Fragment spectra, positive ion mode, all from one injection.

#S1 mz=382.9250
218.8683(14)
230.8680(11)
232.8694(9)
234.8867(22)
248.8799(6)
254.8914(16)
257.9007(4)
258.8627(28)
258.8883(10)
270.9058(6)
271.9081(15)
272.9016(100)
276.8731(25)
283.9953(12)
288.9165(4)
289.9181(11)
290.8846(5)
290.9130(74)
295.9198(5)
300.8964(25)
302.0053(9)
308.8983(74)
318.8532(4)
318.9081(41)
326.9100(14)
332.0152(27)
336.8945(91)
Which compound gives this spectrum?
Likely inorganic or metal-containing ion. RT 12.0 min.

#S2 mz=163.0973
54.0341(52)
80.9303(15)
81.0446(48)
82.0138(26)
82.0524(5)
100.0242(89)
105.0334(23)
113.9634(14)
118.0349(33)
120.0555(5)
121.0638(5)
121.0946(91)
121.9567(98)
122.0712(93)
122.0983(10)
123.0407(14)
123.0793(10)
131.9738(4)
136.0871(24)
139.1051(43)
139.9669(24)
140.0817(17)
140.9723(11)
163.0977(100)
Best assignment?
The ion is C8H11N4+. A better scan would help confirm this. Much of the strong signal is not assigned to this ion. RT 12.0 min.

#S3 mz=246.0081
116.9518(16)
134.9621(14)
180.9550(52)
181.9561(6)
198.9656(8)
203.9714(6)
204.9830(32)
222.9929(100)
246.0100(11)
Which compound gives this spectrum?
Likely inorganic or metal-containing ion. RT 12.0 min.

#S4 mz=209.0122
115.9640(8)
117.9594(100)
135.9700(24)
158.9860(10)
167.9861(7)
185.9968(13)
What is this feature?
Likely inorganic or metal-containing ion. RT 12.0 min.

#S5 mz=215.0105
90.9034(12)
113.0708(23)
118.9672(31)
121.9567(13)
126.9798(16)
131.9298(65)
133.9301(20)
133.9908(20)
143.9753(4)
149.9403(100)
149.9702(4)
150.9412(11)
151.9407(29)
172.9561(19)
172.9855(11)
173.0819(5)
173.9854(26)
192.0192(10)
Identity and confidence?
Likely inorganic or metal-containing ion. RT 12.0 min.

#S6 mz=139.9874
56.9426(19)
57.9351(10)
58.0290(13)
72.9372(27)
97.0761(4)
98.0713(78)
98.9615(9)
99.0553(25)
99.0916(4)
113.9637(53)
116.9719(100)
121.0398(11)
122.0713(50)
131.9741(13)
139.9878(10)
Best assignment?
Likely inorganic or metal-containing ion. A better scan would help confirm this. RT 11.9 min.

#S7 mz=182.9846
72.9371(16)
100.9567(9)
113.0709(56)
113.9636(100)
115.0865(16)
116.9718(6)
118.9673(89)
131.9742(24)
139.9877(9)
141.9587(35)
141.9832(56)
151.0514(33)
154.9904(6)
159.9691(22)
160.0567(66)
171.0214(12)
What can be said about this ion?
Likely inorganic or metal-containing ion. RT 11.9 min.

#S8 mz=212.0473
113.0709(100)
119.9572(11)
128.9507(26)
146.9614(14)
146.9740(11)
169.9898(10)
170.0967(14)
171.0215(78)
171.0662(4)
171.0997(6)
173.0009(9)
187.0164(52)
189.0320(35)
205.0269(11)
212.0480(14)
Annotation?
Reads as iron adduct ion (FeC7H14N3O+). RT 11.9 min.

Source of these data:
Source: Mandrillus sphinx
Instrument: Q Exactive
Study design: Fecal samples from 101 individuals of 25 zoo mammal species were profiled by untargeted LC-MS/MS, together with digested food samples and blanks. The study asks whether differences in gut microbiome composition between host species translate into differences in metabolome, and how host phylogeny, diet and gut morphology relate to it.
Extract: 50% methanol
Material: feces
Method: LC-MS/MS, Q Exactive, DDA
Data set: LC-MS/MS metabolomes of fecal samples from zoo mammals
